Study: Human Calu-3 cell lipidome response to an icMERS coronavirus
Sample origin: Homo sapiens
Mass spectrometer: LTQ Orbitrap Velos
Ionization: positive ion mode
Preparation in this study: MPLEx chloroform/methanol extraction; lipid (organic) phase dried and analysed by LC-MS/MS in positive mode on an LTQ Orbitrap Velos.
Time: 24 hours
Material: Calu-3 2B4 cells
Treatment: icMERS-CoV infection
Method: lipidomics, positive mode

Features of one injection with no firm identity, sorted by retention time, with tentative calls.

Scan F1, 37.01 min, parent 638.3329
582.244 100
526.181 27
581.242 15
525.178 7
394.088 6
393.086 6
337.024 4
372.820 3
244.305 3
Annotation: Ion formula probably C33H54NO7P2+. Another ion of the same compound would help confirm this. Some main peaks are unassigned, so the spectrum may be mixed.

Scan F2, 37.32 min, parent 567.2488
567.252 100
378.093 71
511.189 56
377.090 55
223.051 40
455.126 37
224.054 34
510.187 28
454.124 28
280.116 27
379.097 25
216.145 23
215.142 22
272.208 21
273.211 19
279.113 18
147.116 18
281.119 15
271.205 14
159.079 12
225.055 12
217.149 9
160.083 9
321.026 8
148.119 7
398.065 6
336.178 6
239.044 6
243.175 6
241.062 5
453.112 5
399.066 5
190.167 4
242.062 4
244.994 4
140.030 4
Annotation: Precursor loses C4H8 to 511.189. By mass alone: 147.116 C11H15+. No confident formula. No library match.

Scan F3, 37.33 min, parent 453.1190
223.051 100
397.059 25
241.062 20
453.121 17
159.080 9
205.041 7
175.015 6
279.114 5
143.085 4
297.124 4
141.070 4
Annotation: Precursor loses C4H8 to 397.059. Tentative formulas, best first: C21H27O7P2+ 0.35. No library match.

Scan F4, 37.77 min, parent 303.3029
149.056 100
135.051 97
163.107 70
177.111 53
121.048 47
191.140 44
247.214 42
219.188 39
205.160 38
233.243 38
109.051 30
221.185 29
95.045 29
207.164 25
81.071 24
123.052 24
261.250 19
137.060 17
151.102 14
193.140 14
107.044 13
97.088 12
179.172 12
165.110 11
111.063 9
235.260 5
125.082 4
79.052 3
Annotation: Composition C22H39+; not identified further. A better scan would help confirm this. Some main peaks are unassigned, so the spectrum may be mixed.

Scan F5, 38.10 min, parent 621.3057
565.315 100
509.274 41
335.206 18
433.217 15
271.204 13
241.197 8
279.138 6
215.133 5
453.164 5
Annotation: Composition C33H51O7P2+; not identified further. A better scan would help confirm this.

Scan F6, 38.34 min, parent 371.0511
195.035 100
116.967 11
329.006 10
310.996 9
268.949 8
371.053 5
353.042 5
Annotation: Reads as metal adduct ion.

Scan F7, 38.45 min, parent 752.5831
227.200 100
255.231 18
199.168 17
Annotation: [M+NH4]+ of C40H78O11; a weak lead is CCCCCCCCCCCC(=O)OCCOCCOCCOCCOCCOCCOCCOCCOC(=O)CCCCCCCCCCC or something close to it. Likely class: Glycerolipids.
Annotated peaks: 199.168: C12H23O2+ | 227.200: C14H27O2+ | 255.231: C16H31O2+
Candidates for C40H78O11 [M+NH4]+, with the chance of each: CCCCCCCCCCCC(=O)OCCOCCOCCOCCOCCOCCOCCOCCOC(=O)CCCCCCCCCCC 51% | CCCCCCCCCCCCCC(=O)OCCOCCOCCOCCOCCOCCOCCOCCOC(=O)CCCCCCCCC (in silico) 6% | none of these 43%

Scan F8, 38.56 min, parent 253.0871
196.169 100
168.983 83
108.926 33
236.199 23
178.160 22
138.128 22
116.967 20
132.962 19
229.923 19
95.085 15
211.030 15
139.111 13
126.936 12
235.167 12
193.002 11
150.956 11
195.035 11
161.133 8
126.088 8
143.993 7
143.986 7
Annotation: By mass alone: 139.111 C9H15O+, 95.085 C7H11+. No confident formula. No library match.

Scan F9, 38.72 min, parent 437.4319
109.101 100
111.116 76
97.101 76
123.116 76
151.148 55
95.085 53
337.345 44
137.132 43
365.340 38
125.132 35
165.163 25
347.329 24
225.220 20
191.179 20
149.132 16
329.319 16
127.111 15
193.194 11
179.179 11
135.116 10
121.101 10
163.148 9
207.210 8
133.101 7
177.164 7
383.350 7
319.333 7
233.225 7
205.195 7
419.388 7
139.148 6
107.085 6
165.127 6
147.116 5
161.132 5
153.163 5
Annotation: Ion C29H57O2+, likely [M+H]+ of C29H56O2; structure open.
Annotated peaks: 95.085: C7H11+ | 97.101: C7H13+ | 107.085: C8H11+ | 109.101: C8H13+ | 111.116: C8H15+ | 121.101: C9H13+ | 123.116: C9H15+ | 125.132: C9H17+ | 127.111: C8H15O+ | 133.101: C10H13+ | 135.116: C10H15+ | 137.132: C10H17+ | 139.148: C10H19+ | 147.116: C11H15+ | 149.132: C11H17+ | 151.148: C11H19+ | 153.163: C11H21+ | 161.132: C12H17+ | 163.148: C12H19+ | 165.127: C11H17O+ | 165.163: C12H21+ | 177.164: C13H21+ | 179.179: C13H23+ | 191.179: C14H23+ | 193.194: C14H25+ | 205.195: C15H25+ | 207.210: C15H27+ | 225.220: C15H29O+ | 233.225: C17H29+ | 337.345: C23H45O+ | 365.340: C24H45O2+ (loss of C5H12)

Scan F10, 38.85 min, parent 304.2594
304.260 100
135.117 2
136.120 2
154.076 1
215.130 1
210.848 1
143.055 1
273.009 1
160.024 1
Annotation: Composition C18H35NNaO+; not identified further. Another ion of the same compound would help confirm this.

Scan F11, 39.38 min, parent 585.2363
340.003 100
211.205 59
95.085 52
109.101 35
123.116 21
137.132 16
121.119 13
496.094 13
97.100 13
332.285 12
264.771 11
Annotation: By mass alone: 137.132 C10H17+, 123.116 C9H15+, 109.101 C8H13+, 95.085 C7H11+. No confident formula. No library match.

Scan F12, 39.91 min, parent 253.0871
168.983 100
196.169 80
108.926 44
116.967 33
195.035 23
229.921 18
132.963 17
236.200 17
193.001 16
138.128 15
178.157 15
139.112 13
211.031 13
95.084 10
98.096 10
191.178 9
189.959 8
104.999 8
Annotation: By mass alone: 95.084 C7H11+. No confident formula. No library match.

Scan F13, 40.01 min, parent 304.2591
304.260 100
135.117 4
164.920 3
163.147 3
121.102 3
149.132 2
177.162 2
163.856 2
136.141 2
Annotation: Composition C18H35NNaO+; not identified further. Another ion of the same compound would help confirm this.

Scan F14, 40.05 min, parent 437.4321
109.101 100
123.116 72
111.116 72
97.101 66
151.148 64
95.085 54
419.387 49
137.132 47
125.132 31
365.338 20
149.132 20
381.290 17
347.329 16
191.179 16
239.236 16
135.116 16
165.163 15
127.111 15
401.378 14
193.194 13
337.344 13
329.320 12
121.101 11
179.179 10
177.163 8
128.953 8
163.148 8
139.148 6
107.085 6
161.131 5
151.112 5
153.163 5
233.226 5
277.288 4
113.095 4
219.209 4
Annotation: Ion C29H57O2+, likely [M+H]+ of C29H56O2; structure open.
Annotated peaks: 95.085: C7H11+ | 97.101: C7H13+ | 107.085: C8H11+ | 109.101: C8H13+ | 111.116: C8H15+ | 121.101: C9H13+ | 123.116: C9H15+ | 125.132: C9H17+ | 127.111: C8H15O+ | 135.116: C10H15+ | 137.132: C10H17+ | 139.148: C10H19+ | 149.132: C11H17+ | 151.112: C10H15O+ | 151.148: C11H19+ | 153.163: C11H21+ | 161.131: C12H17+ | 163.148: C12H19+ | 165.163: C12H21+ | 177.163: C13H21+ | 179.179: C13H23+ | 191.179: C14H23+ | 193.194: C14H25+ | 233.226: C17H29+ | 239.236: C16H31O+ | 277.288: C20H37+ | 337.344: C23H45O+

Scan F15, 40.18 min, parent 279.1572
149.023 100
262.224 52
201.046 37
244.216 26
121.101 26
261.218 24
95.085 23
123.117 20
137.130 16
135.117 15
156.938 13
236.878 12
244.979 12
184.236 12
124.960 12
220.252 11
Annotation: Composition C16H23O4+; not identified further. A better scan would help confirm this.

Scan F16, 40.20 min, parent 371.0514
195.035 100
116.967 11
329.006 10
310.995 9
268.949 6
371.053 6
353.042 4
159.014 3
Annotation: Reads as metal adduct ion.
